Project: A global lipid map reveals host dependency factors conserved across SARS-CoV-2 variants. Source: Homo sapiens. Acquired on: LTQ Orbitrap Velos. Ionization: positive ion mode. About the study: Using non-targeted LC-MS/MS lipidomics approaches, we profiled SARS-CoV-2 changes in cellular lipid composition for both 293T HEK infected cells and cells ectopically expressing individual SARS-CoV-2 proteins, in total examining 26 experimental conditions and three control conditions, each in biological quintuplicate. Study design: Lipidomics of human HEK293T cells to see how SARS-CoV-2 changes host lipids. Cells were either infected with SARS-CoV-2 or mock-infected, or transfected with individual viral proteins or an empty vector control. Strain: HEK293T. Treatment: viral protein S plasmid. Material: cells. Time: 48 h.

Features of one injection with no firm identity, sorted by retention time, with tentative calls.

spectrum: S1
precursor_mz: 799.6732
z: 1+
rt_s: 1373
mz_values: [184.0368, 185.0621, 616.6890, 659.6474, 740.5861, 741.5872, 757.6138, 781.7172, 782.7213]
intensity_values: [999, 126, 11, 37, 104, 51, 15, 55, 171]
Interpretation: Tentative composition C46H92N2O6P+. This scan alone may not settle the call.

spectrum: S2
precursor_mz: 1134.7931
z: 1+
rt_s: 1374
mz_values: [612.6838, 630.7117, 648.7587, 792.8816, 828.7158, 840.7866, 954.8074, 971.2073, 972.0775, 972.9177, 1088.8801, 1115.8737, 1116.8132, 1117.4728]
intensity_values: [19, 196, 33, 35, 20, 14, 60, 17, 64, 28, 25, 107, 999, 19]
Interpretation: Tentative composition C60H112NO18+. This scan alone may not settle the call. Much of the strong signal is not assigned to this ion.

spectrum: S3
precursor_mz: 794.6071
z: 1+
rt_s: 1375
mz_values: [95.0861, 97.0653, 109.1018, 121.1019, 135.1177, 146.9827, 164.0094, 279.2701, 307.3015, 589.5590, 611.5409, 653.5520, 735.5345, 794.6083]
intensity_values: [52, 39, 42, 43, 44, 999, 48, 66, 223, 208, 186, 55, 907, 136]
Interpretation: Tentatively the lipid PC O-36:2 (C44H86NO7P, [M+Na]+). Estimated probability 0.65.
Peaks:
- 794.6083 = C44H86NNaO7P+ precursor
- 735.5345 = C41H77NaO7P+ (C3H9N lost)
- 611.5409 = C39H72NaO3+
- 589.5590 = C39H73O3+
- 307.3015 = C21H39O+
- 279.2701 = C19H35O+
- 164.0094 = C2H8NNaO4P+
- 146.9827 = C2H5NaO4P+
- 135.1177 = C10H15+
- 121.1019 = C9H13+
- 109.1018 = C8H13+
- 95.0861 = C7H11+
